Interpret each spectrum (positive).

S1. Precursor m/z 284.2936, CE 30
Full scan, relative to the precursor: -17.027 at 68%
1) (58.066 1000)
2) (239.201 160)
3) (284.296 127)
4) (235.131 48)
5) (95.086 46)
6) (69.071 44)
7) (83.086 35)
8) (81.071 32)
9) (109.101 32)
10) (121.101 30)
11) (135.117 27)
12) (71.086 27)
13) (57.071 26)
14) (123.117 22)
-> Tentative composition C18H38NO+. This ion alone may not settle the call. Estimated probability 0.86. Observed at 15.3 min.
Peak formulas, by exact mass: 69.071 C5H9+ | 95.086 C7H11+ | 284.296 C18H38NO+ precursor

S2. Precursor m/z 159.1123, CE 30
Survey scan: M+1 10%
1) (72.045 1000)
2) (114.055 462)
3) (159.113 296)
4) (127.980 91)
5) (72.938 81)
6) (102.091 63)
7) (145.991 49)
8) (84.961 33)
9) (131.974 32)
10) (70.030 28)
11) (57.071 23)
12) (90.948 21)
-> Tentatively N,N-dimethylmorpholine-4-carboxamide, CN(C)C(=O)N1CCOCC1 (C7H14N2O2, [M+H]+). Estimated probability 0.55. Observed at 15.2 min.
Peak formulas, by exact mass: 72.045 C3H6NO+ (loss of C4H9NO) | 102.091 C5H12NO+ (loss of C2H3NO) | 114.055 C5H8NO2+ (loss of C2H7N) | 159.113 C7H15N2O2+ precursor
Structure candidates for C7H14N2O2 [M+H]+, most likely first: N,N-dimethylmorpholine-4-carboxamide, CN(C)C(=O)N1CCOCC1: 0.55 | not listed: 0.45

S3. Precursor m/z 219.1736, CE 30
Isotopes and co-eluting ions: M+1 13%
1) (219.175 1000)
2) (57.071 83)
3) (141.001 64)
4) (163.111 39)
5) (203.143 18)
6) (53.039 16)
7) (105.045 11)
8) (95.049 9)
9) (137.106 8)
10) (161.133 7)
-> The ion is C15H23O+. A better scan would help confirm this. Observed at 15.2 min.

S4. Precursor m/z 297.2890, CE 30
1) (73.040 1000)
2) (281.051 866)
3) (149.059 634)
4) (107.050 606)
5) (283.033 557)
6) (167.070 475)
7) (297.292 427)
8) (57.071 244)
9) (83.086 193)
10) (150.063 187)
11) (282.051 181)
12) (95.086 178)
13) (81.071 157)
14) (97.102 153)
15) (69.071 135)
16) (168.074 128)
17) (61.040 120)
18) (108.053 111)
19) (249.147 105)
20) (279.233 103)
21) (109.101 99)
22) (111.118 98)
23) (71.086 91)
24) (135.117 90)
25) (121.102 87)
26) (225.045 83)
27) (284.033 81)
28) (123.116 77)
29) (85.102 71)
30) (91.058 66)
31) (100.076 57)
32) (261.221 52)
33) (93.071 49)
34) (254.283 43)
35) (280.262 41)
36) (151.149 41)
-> Tentative composition C18H37N2O+. The spectrum may be mixed. Observed at 15.3 min.

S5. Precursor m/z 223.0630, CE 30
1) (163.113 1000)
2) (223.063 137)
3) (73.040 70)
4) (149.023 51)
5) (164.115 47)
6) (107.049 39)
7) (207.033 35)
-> Not annotated. Observed at 15.3 min.

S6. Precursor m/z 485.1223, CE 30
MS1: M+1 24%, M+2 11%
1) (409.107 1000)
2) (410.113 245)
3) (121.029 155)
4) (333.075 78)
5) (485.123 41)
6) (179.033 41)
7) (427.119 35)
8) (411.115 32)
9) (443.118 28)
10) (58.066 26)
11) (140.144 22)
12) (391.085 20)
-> No annotation. Observed at 15.1 min.

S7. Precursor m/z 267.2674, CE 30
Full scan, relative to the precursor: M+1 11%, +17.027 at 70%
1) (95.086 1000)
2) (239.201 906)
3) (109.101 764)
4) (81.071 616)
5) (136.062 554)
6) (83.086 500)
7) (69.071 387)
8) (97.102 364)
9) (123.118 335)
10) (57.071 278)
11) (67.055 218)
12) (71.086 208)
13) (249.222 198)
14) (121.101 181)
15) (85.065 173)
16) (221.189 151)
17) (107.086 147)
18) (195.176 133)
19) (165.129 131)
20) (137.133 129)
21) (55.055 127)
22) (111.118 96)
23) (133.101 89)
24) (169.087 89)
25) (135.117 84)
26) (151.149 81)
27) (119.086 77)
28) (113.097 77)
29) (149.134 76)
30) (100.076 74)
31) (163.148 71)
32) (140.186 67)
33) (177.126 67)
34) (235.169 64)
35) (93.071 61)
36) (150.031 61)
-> Ion C18H35O+, likely [M+H]+ of C18H34O; structure open. Likely class: Fatty Acyls. Estimated probability 0.87. Observed at 15.3 min.
Peak formulas, by exact mass: 55.055 C4H7+ | 57.071 C4H9+ | 67.055 C5H7+ | 69.071 C5H9+ | 71.086 C5H11+ | 81.071 C6H9+ | 83.086 C6H11+ | 85.065 C5H9O+ | 93.071 C7H9+ | 95.086 C7H11+ | 97.102 C7H13+ | 107.086 C8H11+ | 109.101 C8H13+ | 111.118 C8H15+ | 113.097 C7H13O+ | 121.101 C9H13+ | 123.118 C9H15+ | 135.117 C10H15+ | 137.133 C10H17+ | 151.149 C11H19+

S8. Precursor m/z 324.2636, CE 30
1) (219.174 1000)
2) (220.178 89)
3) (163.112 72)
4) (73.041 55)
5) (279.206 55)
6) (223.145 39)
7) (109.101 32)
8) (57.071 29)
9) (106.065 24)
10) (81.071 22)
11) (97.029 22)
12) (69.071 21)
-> Tentative composition C18H34N3O2+. Estimated probability 0.69. Observed at 15.2 min.
Peak formulas, by exact mass: 73.041 C2H5N2O+ | 163.112 C11H15O+ | 219.174 C15H23O+

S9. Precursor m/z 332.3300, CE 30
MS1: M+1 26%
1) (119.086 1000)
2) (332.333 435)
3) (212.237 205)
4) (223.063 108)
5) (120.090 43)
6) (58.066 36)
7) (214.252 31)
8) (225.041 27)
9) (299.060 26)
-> [M]+ of C23H42N; probably dodecyl-[(4-ethylphenyl)methyl]-dimethylazanium, CCCCCCCCCCCC[N+](C)(C)Cc1ccc(CC)cc1 or a near isomer. Likely class: Benzene and substituted derivatives. Estimated probability 0.72. Observed at 15.2 min.
Peak formulas, by exact mass: 119.086 C9H11+ | 212.237 C14H30N+ | 332.333 C23H42N+ precursor
Structure candidates for C23H42N [M]+, most likely first: dodecyl-[(4-ethylphenyl)methyl]-dimethylazanium, CCCCCCCCCCCC[N+](C)(C)Cc1ccc(CC)cc1: 0.72 | not listed: 0.28

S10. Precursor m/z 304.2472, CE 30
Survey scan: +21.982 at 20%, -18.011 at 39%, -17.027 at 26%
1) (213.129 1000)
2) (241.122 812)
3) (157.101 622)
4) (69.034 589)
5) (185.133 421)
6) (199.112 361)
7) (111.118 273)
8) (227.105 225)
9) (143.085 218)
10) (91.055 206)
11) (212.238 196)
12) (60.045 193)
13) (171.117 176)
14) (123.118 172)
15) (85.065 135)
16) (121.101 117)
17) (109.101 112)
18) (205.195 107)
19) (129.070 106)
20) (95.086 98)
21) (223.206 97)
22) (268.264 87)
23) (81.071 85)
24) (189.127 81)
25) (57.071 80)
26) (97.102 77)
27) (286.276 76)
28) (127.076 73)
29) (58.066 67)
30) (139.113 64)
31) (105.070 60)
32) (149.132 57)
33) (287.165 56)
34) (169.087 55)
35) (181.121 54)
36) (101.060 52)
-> Tentative composition C16H34NO4+. A better scan would help confirm this. Observed at 15.1 min.

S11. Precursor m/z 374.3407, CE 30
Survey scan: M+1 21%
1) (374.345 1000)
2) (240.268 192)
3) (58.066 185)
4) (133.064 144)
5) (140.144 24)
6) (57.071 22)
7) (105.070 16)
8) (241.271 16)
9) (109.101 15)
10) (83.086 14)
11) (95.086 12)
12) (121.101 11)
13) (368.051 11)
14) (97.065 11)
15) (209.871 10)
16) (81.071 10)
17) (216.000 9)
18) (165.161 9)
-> Small ions: 140.144 C9H18N+, 109.101 C8H13+, 105.070 C8H9+, 97.065 C6H9O+, 95.086 C7H11+, 83.086 C6H11+, 81.071 C6H9+. Observed at 15.2 min.

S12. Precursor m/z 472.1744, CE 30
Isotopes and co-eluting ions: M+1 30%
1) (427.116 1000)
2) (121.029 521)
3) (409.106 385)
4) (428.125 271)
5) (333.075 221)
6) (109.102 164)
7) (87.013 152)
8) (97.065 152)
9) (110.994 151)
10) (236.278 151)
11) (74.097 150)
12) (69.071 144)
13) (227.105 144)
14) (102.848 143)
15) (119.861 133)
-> Small ions: 97.065 C6H9O+, 74.097 C4H12N+, 69.071 C5H9+. Observed at 15.2 min.

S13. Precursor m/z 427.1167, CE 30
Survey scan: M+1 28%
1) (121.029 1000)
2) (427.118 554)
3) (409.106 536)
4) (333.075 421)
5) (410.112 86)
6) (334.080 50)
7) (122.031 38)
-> Tentative formulas, best first: C27H20FO2S+ 0.25. Observed at 15.2 min.

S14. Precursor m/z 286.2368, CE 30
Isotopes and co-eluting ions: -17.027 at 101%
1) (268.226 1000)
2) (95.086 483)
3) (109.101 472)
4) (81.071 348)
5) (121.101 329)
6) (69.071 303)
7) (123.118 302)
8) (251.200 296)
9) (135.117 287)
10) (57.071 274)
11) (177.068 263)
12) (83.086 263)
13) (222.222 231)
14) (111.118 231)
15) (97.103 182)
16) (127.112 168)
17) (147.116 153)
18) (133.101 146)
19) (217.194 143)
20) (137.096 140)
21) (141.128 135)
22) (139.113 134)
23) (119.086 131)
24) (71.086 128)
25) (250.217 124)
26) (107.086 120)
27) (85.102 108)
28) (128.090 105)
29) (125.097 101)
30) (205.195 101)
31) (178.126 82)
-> The ion is C16H32NO3+. Estimated probability 1.00. Observed at 15.2 min.
Peak formulas, by exact mass: 57.071 C4H9+ | 69.071 C5H9+ | 71.086 C5H11+ | 81.071 C6H9+ | 83.086 C6H11+ | 85.102 C6H13+ | 95.086 C7H11+ | 107.086 C8H11+ | 109.101 C8H13+ | 111.118 C8H15+ | 119.086 C9H11+ | 121.101 C9H13+ | 123.118 C9H15+ | 125.097 C8H13O+ | 127.112 C8H15O+ | 133.101 C10H13+ | 135.117 C10H15+ | 137.096 C9H13O+ | 139.113 C9H15O+ | 141.128 C9H17O+ | 205.195 C15H25+ (loss of CH7NO3) | 222.222 C15H28N+ (loss of CH2O2 + H2O) | 250.217 C16H28NO+ (loss of 2 H2O)

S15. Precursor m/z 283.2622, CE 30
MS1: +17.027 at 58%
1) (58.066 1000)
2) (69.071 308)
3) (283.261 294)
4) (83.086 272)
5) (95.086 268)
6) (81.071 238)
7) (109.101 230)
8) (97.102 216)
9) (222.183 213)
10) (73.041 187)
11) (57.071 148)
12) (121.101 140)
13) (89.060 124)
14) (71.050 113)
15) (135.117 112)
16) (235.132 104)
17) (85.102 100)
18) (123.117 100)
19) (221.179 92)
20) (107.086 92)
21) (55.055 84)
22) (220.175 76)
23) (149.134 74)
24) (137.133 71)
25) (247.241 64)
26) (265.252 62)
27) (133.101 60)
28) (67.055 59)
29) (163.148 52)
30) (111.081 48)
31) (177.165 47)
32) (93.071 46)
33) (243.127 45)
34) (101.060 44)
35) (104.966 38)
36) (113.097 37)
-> Ion C18H35O2+, likely [M+H]+ of C18H34O2; structure open. Estimated probability 1.00. Observed at 15.3 min.
Peak formulas, by exact mass: 55.055 C4H7+ | 57.071 C4H9+ | 67.055 C5H7+ | 69.071 C5H9+ | 71.050 C4H7O+ | 81.071 C6H9+ | 83.086 C6H11+ | 85.102 C6H13+ | 93.071 C7H9+ | 95.086 C7H11+ | 97.102 C7H13+ | 101.060 C5H9O2+ | 107.086 C8H11+ | 109.101 C8H13+ | 111.081 C7H11O+ | 121.101 C9H13+ | 123.117 C9H15+ | 133.101 C10H13+ | 135.117 C10H15+ | 137.133 C10H17+ | 149.134 C11H17+ | 283.261 C18H35O2+ precursor

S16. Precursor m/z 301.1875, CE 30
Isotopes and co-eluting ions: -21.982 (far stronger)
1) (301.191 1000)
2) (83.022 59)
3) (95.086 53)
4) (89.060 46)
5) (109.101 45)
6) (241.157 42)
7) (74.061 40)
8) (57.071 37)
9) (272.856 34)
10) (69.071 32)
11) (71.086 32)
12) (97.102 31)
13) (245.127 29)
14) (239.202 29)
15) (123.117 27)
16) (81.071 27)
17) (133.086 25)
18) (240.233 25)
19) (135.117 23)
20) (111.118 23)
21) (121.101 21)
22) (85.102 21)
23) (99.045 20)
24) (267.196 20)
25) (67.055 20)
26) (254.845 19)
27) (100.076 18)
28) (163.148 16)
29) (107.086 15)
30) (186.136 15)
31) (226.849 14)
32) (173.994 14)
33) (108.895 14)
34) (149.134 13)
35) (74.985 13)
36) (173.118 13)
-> Ion C16H26N2NaO2+, likely [M+Na]+ of C16H26N2O2; structure open. Estimated probability 0.73. Observed at 15.3 min.
Peak formulas, by exact mass: 57.071 C4H9+ | 67.055 C5H7+ | 69.071 C5H9+ | 71.086 C5H11+ | 74.061 C3H8NO+ | 74.985 C3NaO+ | 81.071 C6H9+ | 85.102 C6H13+ | 95.086 C7H11+ | 97.102 C7H13+ | 99.045 C5H7O2+ | 100.076 C5H10NO+ | 107.086 C8H11+ | 109.101 C8H13+ | 111.118 C8H15+ | 121.101 C9H13+ | 123.117 C9H15+ | 135.117 C10H15+ | 149.134 C11H17+ | 163.148 C12H19+ | 241.157 C15H22NaO+ (loss of CH4N2O) | 245.127 C12H18N2NaO2+ (loss of C4H8) | 301.191 C16H26N2NaO2+ precursor
Structure candidates for C16H26N2O2 [M+Na]+, most likely first: (3,5-ditert-butyl-4-hydroxyphenyl)methylurea, CC(C)(C)c1cc(CNC(N)=O)cc(C(C)(C)C)c1O: 0.13 | CN(Cc1cc(C(C)(C)C)c(O)c(C(C)(C)C)c1)N=O (in silico): 0.07 | not listed: 0.80

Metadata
Organism or sample type: Homo sapiens
Acquired on: Agilent 6545 QTOF
Material: breast cancer cells
Genotype: control (empty vector)
Extract: 80% methanol
Strain: MDA-MB-231
Run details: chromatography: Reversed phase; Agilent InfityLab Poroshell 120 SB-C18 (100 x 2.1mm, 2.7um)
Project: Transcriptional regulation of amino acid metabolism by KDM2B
